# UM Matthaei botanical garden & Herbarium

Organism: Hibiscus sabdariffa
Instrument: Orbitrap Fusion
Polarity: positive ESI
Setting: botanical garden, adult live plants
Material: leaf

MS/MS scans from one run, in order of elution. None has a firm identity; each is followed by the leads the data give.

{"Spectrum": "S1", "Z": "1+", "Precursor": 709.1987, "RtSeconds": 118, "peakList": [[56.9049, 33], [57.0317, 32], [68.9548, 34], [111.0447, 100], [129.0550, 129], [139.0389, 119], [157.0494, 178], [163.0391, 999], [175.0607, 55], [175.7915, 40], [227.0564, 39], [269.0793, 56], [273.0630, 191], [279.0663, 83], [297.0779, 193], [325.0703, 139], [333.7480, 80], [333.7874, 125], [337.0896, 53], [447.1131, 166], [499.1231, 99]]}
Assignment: [M+H]+ of C32H36O18; a weak lead is O=C(OC1CC(O)(C(=O)O)CC(O)C1O)C1C(C(=O)OC2CC(O)(C(=O)O)CC(O)C2O)C(c2ccc(O)c(O)c2)C1c1ccc(O)c(O)c1 or something close to it.
Chance of each structure for C32H36O18 [M+H]+: O=C(OC1CC(O)(C(=O)O)CC(O)C1O)C1C(C(=O)OC2CC(O)(C(=O)O)CC(O)C2O)C(c2ccc(O)c(O)c2)C1c1ccc(O)c(O)c1 16% | not listed 84%
Annotated peaks: m/z 111.0447 C6H7O2+ | m/z 129.0550 C6H9O3+ | m/z 139.0389 C7H7O3+ | m/z 157.0494 C7H9O4+ | m/z 163.0391 C9H7O3+ | m/z 175.0607 C7H11O5+ | m/z 279.0663 C17H11O4+ | m/z 325.0703 C18H13O6+ | m/z 447.1131 C18H23O13+ | m/z 499.1231 C25H23O11+

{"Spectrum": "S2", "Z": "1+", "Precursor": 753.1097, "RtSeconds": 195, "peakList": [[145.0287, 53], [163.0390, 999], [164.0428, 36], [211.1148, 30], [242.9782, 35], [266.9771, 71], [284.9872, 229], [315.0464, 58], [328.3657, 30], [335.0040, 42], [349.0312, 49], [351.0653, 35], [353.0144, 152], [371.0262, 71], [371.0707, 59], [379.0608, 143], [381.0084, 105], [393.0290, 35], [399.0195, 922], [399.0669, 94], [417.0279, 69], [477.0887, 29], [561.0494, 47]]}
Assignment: Tentative formulas, best first: C26H29N2O24+ 0.10.

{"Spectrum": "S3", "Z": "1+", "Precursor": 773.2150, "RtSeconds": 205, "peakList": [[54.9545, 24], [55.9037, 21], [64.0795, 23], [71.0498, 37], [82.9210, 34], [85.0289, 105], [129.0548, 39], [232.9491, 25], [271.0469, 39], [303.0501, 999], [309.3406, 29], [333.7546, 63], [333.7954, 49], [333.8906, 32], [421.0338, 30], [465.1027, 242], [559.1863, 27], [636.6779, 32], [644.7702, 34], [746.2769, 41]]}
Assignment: Likely formula C33H40O21 ([M+H]+, ion C33H41O21+).
Chance of each structure for C33H40O21 [M+H]+: CC1OC(OC2C(Oc3c(-c4ccc(O)c(O)c4)oc4cc(OC5OC(CO)C(O)C(O)C5O)cc(O)c4c3=O)OC(CO)C(O)C2O)C(O)C(O)C1O 8% | CC1OC(OCC2OC(Oc3c(-c4ccc(O)cc4)oc4cc(O)c(OC5OC(CO)C(O)C(O)C5O)c(O)c4c3=O)C(O)C(O)C2O)C(O)C(O)C1O 4% | CC1OC(OCC2OC(Oc3cc(O)c4c(=O)c(OC5OC(CO)C(O)C(O)C5O)c(-c5ccc(O)c(O)c5)oc4c3)C(O)C(O)C2O)C(O)C(O)C1O 3% | not listed 85%
Annotated peaks: m/z 85.0289 C4H5O2+ | m/z 303.0501 C15H11O7+ | m/z 465.1027 C21H21O12+

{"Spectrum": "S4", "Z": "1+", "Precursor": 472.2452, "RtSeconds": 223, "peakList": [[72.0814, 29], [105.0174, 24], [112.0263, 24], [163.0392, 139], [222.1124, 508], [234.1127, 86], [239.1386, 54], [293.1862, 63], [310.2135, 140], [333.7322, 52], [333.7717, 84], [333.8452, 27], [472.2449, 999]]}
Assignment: [M+H]+ of C25H33N3O6; best candidate, uncertain: O=C(C=Cc1ccc(O)c(O)c1)NCCCCNCCCNC(=O)CCc1ccc(O)c(O)c1.
Chance of each structure for C25H33N3O6 [M+H]+: O=C(C=Cc1ccc(O)c(O)c1)NCCCCNCCCNC(=O)CCc1ccc(O)c(O)c1 61% | NCCCCN(CCCNC(=O)CCc1ccc(O)c(O)c1)C(=O)C=Cc1ccc(O)c(O)c1 (in silico) 3% | not listed 36%
Annotated peaks: m/z 72.0814 C4H10N+ | m/z 163.0392 C9H7O3+ | m/z 222.1124 C12H16NO3+ | m/z 234.1127 C13H16NO3+ | m/z 239.1386 C12H19N2O3+ | m/z 293.1862 C16H25N2O3+ (loss of C9H9NO3) | m/z 310.2135 C16H28N3O3+ (loss of C9H6O3) | m/z 472.2449 C25H34N3O6+ precursor

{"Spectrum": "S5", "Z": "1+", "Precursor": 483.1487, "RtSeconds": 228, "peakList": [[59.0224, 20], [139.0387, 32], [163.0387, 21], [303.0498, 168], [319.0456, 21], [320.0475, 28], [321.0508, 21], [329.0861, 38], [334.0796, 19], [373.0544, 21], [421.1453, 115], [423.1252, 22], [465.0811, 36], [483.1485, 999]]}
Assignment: Tentative composition C20H28NaO12+. This scan alone may not settle the call.

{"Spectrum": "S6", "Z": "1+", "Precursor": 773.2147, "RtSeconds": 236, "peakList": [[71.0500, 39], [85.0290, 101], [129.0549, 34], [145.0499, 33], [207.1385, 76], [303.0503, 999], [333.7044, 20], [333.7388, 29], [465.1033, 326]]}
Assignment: Likely formula C33H40O21 ([M+H]+, ion C33H41O21+). Class: Flavonoids.
Chance of each structure for C33H40O21 [M+H]+: CC1OC(OC2C(Oc3c(-c4ccc(O)c(O)c4)oc4cc(OC5OC(CO)C(O)C(O)C5O)cc(O)c4c3=O)OC(CO)C(O)C2O)C(O)C(O)C1O 8% | CC1OC(OCC2OC(Oc3c(-c4ccc(O)cc4)oc4cc(O)c(OC5OC(CO)C(O)C(O)C5O)c(O)c4c3=O)C(O)C(O)C2O)C(O)C(O)C1O 4% | CC1OC(OCC2OC(Oc3cc(O)c4c(=O)c(OC5OC(CO)C(O)C(O)C5O)c(-c5ccc(O)c(O)c5)oc4c3)C(O)C(O)C2O)C(O)C(O)C1O 3% | not listed 85%
Annotated peaks: m/z 85.0290 C4H5O2+ | m/z 207.1385 C13H19O2+ | m/z 303.0503 C15H11O7+ | m/z 465.1033 C21H21O12+

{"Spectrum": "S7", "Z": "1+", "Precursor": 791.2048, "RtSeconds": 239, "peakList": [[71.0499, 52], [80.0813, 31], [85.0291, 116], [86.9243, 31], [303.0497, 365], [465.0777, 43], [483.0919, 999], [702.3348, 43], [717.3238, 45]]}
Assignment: Likely formula C36H38O20 ([M+H]+, ion C36H39O20+).
Annotated peaks: m/z 71.0499 C4H7O+ | m/z 85.0291 C4H5O2+ | m/z 303.0497 C15H11O7+ | m/z 483.0919 C24H19O11+

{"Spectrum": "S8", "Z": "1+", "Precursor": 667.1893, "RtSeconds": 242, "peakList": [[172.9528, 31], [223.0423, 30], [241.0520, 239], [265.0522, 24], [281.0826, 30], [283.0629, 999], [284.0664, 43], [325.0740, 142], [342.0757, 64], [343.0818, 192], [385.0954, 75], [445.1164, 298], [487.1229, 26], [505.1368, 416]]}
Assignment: The ion is C30H35O17+. This scan alone may not settle the call.

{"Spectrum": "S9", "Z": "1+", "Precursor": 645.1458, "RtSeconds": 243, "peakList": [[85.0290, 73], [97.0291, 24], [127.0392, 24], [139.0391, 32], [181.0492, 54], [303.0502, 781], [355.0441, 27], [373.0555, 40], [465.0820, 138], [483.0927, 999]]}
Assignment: Likely formula C30H28O16 ([M+H]+, ion C30H29O16+).
Annotated peaks: m/z 85.0290 C4H5O2+ | m/z 181.0492 C9H9O4+ | m/z 303.0502 C15H11O7+ | m/z 373.0555 C18H13O9+ | m/z 465.0820 C24H17O10+ (loss of C6H12O6) | m/z 483.0927 C24H19O11+ (loss of C6H10O5)

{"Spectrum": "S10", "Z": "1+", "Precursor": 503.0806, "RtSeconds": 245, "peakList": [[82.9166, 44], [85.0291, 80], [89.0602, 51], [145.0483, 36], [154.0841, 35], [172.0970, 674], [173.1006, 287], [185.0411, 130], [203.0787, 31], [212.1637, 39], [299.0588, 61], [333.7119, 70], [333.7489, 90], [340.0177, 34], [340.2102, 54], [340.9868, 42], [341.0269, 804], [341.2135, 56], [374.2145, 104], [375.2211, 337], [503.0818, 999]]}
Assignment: Likely formula C21H20O13 ([M+Na]+, ion C21H20NaO13+).

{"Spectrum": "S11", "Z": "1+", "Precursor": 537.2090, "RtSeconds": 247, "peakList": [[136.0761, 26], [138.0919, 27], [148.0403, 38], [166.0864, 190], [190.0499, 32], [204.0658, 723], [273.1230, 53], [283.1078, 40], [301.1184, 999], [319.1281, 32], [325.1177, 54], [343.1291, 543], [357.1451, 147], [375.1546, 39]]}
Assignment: Tentative composition C25H33N2O11+.
Annotated peaks: m/z 166.0864 C9H12NO2+ | m/z 204.0658 C11H10NO3+ | m/z 273.1230 C15H17N2O3+ | m/z 301.1184 C16H17N2O4+ | m/z 325.1177 C18H17N2O4+ | m/z 343.1291 C18H19N2O5+ (loss of C7H14O6) | m/z 357.1451 C19H21N2O5+ (loss of C6H12O6)

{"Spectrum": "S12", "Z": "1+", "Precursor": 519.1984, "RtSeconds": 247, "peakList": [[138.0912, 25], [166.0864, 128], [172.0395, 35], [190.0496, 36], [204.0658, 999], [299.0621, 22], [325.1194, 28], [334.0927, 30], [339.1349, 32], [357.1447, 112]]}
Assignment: Losses from the precursor: C6H10O5 to 357.1447. Tentative formulas, best first: C25H31N2O10+ 0.40; C26H35N2O5S2+ 0.08.

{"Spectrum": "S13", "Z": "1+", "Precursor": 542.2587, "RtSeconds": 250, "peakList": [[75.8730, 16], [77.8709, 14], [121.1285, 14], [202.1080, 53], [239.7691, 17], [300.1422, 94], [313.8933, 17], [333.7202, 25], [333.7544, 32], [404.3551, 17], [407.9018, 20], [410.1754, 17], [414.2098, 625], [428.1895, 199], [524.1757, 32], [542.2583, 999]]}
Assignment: Likely formula C26H36O11 ([M+NH4]+, ion C26H40NO11+). This scan alone may not settle the call.
Annotated peaks: m/z 202.1080 C9H16NO4+ | m/z 542.2583 C26H40NO11+ precursor

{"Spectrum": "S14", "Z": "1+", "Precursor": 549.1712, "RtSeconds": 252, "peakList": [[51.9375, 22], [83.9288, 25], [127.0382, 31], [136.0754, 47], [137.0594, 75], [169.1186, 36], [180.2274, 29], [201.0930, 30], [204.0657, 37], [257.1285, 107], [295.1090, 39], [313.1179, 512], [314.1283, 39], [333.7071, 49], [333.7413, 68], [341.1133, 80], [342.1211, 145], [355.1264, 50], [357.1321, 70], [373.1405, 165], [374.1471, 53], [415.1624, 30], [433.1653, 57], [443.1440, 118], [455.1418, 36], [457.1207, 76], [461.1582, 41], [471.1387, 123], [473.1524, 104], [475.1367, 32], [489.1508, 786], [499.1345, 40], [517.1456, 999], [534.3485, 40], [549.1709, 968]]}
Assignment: Losses from the precursor: CH4O to 517.1456, C2H4O2 to 489.1508, C6H8O6 to 373.1405. Tentative formulas, best first: C25H29N2O12+ 0.33.

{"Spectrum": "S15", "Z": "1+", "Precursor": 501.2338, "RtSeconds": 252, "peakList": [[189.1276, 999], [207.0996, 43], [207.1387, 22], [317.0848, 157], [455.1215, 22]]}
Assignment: Tentative composition C22H38NaO11+. This scan alone may not settle the call.
Annotated peaks: m/z 189.1276 C13H17O+ | m/z 207.0996 C10H16NaO3+ | m/z 317.0848 C11H18NaO9+ (loss of C11H20O2)

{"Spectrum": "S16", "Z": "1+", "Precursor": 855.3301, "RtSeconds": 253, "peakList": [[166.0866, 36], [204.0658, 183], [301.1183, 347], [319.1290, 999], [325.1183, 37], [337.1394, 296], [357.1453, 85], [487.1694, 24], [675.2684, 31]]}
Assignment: Likely formula C41H50N4O16 ([M+H]+, ion C41H51N4O16+).
Annotated peaks: m/z 204.0658 C11H10NO3+ | m/z 301.1183 C16H17N2O4+ | m/z 319.1290 C16H19N2O5+ | m/z 337.1394 C16H21N2O6+ | m/z 357.1453 C19H21N2O5+
